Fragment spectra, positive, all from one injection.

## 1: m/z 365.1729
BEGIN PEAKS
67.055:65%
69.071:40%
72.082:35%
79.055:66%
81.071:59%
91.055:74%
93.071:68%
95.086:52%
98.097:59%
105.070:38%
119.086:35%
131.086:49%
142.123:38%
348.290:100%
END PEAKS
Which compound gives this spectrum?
Small ions: 142.123 C8H16NO+, 131.086 C10H11+, 119.086 C9H11+, 105.070 C8H9+, 98.097 C6H12N+, 95.086 C7H11+, 91.055 C7H7+. Collision energy 27.5.

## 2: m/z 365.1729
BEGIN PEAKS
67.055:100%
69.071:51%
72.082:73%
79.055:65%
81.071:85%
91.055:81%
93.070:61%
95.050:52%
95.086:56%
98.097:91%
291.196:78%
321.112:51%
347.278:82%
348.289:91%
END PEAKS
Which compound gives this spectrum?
Small ions: 98.097 C6H12N+, 95.086 C7H11+, 95.050 C6H7O+, 93.070 C7H9+, 91.055 C7H7+. Collision energy 27.5.

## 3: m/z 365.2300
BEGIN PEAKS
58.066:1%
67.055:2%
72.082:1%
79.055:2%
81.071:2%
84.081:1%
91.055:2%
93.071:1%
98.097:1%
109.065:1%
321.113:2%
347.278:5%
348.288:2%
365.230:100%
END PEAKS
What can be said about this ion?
Small ions: 109.065 C7H9O+, 98.097 C6H12N+, 91.055 C7H7+, 84.081 C5H10N+. Collision energy 27.5.

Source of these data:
Source given for the study: Pinellia ternata
Acquired on: Q Exactive
Study: Reference metabolome of Pinellia ternata, several tissues, redundant spectra removed
